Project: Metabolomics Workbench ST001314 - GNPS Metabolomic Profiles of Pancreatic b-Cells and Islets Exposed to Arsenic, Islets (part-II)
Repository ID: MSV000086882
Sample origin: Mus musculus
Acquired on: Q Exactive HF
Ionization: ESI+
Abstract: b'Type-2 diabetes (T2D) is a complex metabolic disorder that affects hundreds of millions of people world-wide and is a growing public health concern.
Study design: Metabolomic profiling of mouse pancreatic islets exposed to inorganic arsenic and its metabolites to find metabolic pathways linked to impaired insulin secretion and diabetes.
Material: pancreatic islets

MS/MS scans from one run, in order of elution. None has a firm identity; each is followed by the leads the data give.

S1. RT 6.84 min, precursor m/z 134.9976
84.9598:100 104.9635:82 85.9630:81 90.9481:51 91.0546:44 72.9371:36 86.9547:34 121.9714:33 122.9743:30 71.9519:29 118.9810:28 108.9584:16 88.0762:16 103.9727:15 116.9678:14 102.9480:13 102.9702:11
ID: Likely inorganic or metal-containing ion.

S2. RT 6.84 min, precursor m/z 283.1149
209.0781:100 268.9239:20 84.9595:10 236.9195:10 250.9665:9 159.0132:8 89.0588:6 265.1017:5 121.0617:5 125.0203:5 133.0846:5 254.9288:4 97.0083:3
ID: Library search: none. No confident formula.

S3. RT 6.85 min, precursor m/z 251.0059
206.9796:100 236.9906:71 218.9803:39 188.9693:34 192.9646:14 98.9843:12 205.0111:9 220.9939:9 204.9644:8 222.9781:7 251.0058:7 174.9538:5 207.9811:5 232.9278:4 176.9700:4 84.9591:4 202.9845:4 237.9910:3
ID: Likely inorganic or metal-containing ion.

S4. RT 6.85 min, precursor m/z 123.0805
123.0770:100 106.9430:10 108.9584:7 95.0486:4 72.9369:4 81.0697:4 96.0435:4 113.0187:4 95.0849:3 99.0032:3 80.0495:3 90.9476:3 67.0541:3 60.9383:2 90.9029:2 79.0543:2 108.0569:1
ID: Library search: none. No confident formula. Neutral losses: CO to 95.0849, C2H4 to 95.0486, C2H2O to 81.0697.

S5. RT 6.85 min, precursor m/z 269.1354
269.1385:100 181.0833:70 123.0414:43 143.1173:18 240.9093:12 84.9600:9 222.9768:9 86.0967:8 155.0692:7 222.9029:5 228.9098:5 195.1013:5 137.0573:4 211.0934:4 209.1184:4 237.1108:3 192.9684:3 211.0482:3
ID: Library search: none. No confident formula.

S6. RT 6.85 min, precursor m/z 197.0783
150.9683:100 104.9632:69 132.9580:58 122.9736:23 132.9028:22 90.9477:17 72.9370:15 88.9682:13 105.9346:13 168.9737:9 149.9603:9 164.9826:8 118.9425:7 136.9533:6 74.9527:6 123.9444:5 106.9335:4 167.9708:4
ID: Likely inorganic or metal-containing ion.

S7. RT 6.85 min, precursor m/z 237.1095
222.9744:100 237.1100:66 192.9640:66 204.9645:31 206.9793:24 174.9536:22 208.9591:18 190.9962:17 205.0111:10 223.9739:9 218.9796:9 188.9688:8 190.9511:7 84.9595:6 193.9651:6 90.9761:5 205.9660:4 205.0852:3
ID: Likely inorganic or metal-containing ion.

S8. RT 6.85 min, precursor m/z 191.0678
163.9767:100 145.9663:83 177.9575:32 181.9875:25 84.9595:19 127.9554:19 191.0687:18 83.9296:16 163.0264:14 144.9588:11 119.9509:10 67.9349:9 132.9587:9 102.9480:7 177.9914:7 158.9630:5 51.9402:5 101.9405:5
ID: Likely inorganic or metal-containing ion.

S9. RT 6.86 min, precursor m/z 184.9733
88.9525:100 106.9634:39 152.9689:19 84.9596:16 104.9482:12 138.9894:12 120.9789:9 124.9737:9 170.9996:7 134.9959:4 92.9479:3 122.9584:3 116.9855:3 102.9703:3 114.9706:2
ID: Likely inorganic or metal-containing ion.

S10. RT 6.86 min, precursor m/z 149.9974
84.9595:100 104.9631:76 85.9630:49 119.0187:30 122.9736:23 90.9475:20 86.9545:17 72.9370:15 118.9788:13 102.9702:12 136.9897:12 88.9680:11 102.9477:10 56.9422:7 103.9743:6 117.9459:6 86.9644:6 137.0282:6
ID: Likely inorganic or metal-containing ion.

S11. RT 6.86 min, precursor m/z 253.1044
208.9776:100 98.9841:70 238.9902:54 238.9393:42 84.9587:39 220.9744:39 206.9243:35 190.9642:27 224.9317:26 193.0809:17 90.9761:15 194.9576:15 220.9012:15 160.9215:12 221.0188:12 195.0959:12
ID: Likely inorganic or metal-containing ion.

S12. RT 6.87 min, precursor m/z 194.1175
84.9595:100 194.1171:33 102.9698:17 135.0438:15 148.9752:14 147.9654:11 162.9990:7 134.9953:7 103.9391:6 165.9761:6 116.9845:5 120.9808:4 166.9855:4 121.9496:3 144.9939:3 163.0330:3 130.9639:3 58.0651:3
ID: Best ion formula, uncertain: C11H16NO2+. The call may need more than this one scan. Some main peaks are unassigned, so the spectrum may be mixed.

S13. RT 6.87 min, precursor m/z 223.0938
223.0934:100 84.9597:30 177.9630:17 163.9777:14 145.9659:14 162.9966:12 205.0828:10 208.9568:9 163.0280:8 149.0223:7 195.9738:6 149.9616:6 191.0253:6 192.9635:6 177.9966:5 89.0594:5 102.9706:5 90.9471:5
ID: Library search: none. No confident formula. Neutral losses: H2O to 205.0828.

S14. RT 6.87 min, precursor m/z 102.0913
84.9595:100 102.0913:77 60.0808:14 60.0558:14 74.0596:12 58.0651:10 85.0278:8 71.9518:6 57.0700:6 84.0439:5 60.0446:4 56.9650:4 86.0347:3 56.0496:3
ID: Best ion formula, uncertain: C5H12NO+.

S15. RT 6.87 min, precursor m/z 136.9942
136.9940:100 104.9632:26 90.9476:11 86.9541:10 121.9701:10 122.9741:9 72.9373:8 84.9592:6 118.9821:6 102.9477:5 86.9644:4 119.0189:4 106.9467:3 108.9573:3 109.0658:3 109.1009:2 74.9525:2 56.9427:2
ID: Likely inorganic or metal-containing ion.

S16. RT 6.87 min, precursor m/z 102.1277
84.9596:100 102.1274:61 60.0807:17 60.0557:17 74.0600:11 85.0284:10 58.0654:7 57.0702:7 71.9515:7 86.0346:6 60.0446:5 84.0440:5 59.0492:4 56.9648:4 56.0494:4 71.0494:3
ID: Likely formula C6H15N ([M+H]+, ion C6H16N+).

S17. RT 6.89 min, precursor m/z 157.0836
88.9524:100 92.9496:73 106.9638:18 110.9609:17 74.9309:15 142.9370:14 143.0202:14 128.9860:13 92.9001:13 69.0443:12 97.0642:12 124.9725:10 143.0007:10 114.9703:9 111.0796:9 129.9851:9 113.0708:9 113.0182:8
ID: Best ion formula, uncertain: C6H14NaO3+. The call may need more than this one scan. Some main peaks are unassigned, so the spectrum may be mixed.

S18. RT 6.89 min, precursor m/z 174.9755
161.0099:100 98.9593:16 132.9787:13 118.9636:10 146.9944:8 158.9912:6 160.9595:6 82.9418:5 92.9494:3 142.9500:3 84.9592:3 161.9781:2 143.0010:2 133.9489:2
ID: Likely inorganic or metal-containing ion.

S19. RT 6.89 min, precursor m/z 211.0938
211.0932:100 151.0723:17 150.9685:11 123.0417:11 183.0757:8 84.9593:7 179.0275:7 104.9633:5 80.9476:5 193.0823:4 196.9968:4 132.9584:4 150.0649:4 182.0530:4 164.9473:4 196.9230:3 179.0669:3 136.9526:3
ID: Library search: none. No confident formula. Neutral losses: H2O to 193.0823, CH4O to 179.0669, C2H4O2 to 151.0723.

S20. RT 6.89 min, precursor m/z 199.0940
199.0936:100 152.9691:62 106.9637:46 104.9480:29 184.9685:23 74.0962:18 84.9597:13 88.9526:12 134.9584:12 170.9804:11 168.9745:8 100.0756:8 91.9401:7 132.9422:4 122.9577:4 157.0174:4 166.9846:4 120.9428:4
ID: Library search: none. No confident formula.

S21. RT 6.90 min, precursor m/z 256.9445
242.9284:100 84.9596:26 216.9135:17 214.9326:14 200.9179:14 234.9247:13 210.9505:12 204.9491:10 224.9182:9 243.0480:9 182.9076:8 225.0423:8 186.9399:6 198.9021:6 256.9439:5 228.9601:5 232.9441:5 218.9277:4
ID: Likely inorganic or metal-containing ion.

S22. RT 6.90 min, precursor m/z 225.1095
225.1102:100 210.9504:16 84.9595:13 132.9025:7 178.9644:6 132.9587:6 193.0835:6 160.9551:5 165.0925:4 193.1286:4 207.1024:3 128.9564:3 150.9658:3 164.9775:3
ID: Likely formula C10H18O4 ([M+Na]+, ion C10H18NaO4+).

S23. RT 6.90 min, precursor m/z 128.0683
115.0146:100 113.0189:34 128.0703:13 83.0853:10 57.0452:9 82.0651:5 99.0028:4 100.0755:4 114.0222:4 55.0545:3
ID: Composition C4H11NNaO2+; not identified further. This ion alone may not settle the call. Some main peaks are unassigned, so the spectrum may be mixed.

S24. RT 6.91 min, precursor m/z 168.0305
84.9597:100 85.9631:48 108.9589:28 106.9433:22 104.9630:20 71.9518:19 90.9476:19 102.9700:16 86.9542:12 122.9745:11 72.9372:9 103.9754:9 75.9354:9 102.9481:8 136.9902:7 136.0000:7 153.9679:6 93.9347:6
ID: Likely inorganic or metal-containing ion.

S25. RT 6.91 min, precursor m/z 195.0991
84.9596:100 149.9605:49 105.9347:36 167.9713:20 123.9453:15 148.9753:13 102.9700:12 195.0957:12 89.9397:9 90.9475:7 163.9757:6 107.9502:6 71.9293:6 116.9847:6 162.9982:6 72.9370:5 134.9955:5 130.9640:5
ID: Likely inorganic or metal-containing ion.
